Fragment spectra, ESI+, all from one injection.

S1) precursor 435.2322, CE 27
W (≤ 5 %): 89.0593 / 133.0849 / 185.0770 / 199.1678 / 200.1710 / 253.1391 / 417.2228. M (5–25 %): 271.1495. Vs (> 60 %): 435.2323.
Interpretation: Low-mass fragments fit 89.0593 C4H9O2+. Tentative formulas, best first: C19H35N2O9+ (score 0.39, explains 79%). It comes off at 1.4 min.

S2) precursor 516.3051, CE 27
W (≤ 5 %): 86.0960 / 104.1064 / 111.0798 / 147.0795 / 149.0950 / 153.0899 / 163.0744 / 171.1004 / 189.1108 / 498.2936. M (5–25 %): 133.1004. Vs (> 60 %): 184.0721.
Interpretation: Likely the lipid LPC 18:4 (C26H46NO7P, [M+H]+). It comes off at 1.4 min.
Assigned peaks: 133.1004 C10H13+; 147.0795 C10H11O+; 171.1004 C9H15O3+; 184.0721 C5H15NO4P+

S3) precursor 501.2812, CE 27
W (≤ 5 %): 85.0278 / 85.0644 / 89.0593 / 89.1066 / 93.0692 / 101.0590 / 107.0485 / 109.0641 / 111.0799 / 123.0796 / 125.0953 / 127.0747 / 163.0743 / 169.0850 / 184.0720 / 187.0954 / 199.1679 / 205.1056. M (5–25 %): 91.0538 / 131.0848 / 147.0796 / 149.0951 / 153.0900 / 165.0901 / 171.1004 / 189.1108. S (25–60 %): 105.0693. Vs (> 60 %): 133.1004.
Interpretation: Low-mass fragments fit 133.1004 C10H13+, 131.0848 C10H11+, 105.0693 C8H9+, 91.0538 C7H7+. Tentative formulas, best first: C24H41N2O9+ (score 0.23, explains 100%). It comes off at 1.4 min.

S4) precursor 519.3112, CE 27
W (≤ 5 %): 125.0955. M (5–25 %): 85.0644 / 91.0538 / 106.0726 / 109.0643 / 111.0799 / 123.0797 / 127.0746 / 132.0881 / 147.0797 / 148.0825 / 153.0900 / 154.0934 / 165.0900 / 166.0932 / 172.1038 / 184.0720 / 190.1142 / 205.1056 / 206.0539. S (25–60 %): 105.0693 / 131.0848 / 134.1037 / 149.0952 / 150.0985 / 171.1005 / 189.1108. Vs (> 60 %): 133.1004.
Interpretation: Low-mass fragments fit 133.1004 C10H13+, 131.0848 C10H11+, 105.0693 C8H9+, 91.0538 C7H7+. It comes off at 1.4 min.

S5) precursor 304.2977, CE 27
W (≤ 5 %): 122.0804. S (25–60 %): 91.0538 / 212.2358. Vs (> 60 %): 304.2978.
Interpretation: The ion is C21H38N+. Likely class: Benzene and substituted derivatives. This scan alone may not settle the call. It comes off at 1.4 min.
Assigned peaks: 91.0538 C7H7+; 212.2358 C14H30N+; 304.2978 precursor

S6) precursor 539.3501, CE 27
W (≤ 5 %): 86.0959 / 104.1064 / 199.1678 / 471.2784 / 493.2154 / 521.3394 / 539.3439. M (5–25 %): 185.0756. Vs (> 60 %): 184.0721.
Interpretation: Tentatively the lipid PC 18:0 (C26H52NO8P, [M+H]+). The selected precursor is its M+1 isotope peak. The spectrum may be mixed. It comes off at 1.5 min.

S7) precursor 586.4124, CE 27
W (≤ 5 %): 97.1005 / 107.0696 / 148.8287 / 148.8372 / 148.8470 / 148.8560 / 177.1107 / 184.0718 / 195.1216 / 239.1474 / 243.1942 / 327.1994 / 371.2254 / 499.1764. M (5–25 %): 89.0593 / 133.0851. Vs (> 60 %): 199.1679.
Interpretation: Likely CCCCCCCCCC(=O)OCCOCCOCCOCCOCCOCCOCCOCCOCCO (C28H56O11, [M+NH4]+). Likely class: Fatty Acyls. It comes off at 1.6 min.
Ranked candidates for C28H56O11 [M+NH4]+: 0.70 CCCCCCCCCC(=O)OCCOCCOCCOCCOCCOCCOCCOCCOCCO; 0.30 not listed
Assigned peaks: 89.0593 C4H9O2+; 133.0851 C6H13O3+; 177.1107 C8H17O4+; 199.1679 C12H23O2+

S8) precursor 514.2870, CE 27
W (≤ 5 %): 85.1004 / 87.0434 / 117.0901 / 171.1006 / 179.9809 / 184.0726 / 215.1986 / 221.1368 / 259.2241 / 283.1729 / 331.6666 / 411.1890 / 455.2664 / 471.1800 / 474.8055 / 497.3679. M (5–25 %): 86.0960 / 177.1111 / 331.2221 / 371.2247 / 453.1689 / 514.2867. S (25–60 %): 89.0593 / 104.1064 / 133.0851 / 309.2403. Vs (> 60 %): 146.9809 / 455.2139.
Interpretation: Likely the lipid LPC 16:2 (C24H46NO7P, [M+Na]+). It comes off at 1.6 min.
Assigned peaks: 86.0960 C5H12N+; 104.1064 C5H14NO+; 146.9809 C2H5NaO4P+; 309.2403 C19H33O3+; 331.2221 C19H32NaO3+; 455.2139 C21H37NaO7P+; 514.2867 precursor

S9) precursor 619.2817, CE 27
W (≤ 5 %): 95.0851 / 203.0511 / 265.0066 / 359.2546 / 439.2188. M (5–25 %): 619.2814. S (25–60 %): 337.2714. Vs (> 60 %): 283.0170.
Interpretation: Likely the lipid LPI 18:2 (C27H49O12P, [M+Na]+). It comes off at 1.6 min.
Assigned peaks: 265.0066 C6H11NaO8P+; 283.0170 C6H13NaO9P+; 619.2814 precursor

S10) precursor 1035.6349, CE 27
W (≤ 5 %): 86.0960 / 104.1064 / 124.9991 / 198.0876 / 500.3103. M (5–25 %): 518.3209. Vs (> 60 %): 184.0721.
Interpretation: Tentatively the lipid LPC 18:3 (C26H48NO7P, [2M+H]+). Another ion of the same compound would help confirm this. It comes off at 1.7 min.
Assigned peaks: 184.0721 C5H15NO4P+

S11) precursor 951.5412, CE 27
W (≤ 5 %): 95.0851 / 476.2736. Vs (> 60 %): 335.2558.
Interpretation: Likely the lipid LPE 18:3 (C23H42NO7P, [2M+H]+). Another ion of the same compound would help confirm this. It comes off at 1.7 min.
Assigned peaks: 335.2558 C21H35O3+

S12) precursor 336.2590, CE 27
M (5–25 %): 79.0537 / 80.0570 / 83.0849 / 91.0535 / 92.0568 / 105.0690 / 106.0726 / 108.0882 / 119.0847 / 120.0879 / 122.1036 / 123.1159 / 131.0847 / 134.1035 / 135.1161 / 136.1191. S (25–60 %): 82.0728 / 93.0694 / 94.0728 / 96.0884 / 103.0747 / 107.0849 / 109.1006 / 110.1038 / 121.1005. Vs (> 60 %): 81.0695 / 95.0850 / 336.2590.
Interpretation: Low-mass fragments fit 135.1161 C10H15+, 131.0847 C10H11+, 123.1159 C9H15+, 121.1005 C9H13+, 119.0847 C9H11+, 109.1006 C8H13+, 107.0849 C8H11+, 105.0690 C8H9+, 95.0850 C7H11+, 93.0694 C7H9+, 91.0535 C7H7+, 83.0849 C6H11+, 81.0695 C6H9+, 79.0537 C6H7+. It comes off at 1.7 min.

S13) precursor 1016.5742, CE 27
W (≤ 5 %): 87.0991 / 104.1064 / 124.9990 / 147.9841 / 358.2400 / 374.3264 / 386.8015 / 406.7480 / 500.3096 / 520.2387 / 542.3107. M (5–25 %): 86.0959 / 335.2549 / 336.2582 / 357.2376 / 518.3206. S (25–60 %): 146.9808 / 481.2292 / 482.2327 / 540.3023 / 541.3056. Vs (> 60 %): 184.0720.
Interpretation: Tentatively the lipid LPE 20:5 (C25H42NO7P, [2M+NH4]+). Another ion of the same compound would help confirm this. It comes off at 1.7 min.
Assigned peaks: 86.0959 C5H12N+; 184.0720 C5H15NO4P+

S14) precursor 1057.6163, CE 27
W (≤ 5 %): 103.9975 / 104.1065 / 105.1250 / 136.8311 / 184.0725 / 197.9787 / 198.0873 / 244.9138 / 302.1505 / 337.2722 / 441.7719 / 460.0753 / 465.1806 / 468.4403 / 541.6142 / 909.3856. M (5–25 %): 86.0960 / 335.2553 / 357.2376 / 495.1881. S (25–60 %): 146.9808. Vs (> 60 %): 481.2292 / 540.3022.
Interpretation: Tentatively the lipid LPC 18:3 (C26H48NO7P, [2M+Na]+). Another ion of the same compound would help confirm this. It comes off at 1.8 min.
Assigned peaks: 86.0960 C5H12N+; 104.1065 C5H14NO+; 146.9808 C2H5NaO4P+

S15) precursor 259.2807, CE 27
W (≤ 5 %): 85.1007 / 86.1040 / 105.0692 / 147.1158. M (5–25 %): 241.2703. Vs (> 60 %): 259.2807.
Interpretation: No annotation. It comes off at 1.8 min.

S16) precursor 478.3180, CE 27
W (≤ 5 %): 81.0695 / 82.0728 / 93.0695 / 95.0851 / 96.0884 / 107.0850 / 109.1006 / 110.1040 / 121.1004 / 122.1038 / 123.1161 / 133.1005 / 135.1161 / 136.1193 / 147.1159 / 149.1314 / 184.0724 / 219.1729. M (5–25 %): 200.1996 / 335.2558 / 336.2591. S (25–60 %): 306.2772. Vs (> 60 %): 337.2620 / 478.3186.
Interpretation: Low-mass fragments fit 95.0851 C7H11+, 81.0695 C6H9+. The spectrum may be mixed. It comes off at 1.8 min.

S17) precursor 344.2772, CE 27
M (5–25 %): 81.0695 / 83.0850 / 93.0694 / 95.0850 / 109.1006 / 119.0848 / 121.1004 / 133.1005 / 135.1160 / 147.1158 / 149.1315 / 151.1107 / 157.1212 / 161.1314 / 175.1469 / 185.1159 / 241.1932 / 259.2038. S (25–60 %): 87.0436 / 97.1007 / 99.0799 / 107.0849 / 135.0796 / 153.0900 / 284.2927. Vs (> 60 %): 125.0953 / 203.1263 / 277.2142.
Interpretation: Low-mass fragments fit 135.1160 C10H15+, 133.1005 C10H13+, 121.1004 C9H13+, 119.0848 C9H11+, 109.1006 C8H13+, 107.0849 C8H11+, 97.1007 C7H13+, 95.0850 C7H11+, 93.0694 C7H9+, 87.0436 C4H7O2+, 83.0850 C6H11+, 81.0695 C6H9+. It comes off at 1.9 min.

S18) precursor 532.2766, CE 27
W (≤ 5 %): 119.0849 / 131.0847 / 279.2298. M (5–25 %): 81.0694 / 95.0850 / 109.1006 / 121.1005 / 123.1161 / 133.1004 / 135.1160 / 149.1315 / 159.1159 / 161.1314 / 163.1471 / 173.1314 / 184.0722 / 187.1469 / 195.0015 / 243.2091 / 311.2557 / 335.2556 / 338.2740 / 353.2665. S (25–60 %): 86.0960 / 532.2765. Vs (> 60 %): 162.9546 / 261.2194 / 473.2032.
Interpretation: Low-mass fragments fit 173.1314 C13H17+, 163.1471 C12H19+, 161.1314 C12H17+, 159.1159 C12H15+, 149.1315 C11H17+, 135.1160 C10H15+, 133.1004 C10H13+, 123.1161 C9H15+, 121.1005 C9H13+, 109.1006 C8H13+, 95.0850 C7H11+, 86.0960 C5H12N+, 81.0694 C6H9+. It comes off at 2.0 min.

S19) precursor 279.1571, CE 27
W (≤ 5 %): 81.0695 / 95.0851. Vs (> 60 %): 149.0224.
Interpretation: [M+H]+ of C16H22O4; a weak lead is Dibutyl phthalate, CCCCOC(=O)c1ccccc1C(=O)OCCCC or something close to it. Likely class: Benzene and substituted derivatives. This scan alone may not settle the call. It comes off at 2.1 min.
Ranked candidates for C16H22O4 [M+H]+: 0.61 Dibutyl phthalate, CCCCOC(=O)c1ccccc1C(=O)OCCCC; 0.05 Diisobutyl phthalate, CC(C)COC(=O)c1ccccc1C(=O)OCC(C)C; 0.34 not listed
Assigned peaks: 149.0224 C8H5O3+

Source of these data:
Organism: Helicoverpa armigera
Instrument: Thermo Fusion Tribrid Orbitrap
Study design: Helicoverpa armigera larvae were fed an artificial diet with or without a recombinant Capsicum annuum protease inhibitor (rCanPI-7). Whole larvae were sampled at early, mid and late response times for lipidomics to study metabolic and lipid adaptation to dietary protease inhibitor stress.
Medium: artificial diet
Time: late response (48 h)
Material: whole larvae
Treatment: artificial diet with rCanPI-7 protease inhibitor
Method: positive mode
Study: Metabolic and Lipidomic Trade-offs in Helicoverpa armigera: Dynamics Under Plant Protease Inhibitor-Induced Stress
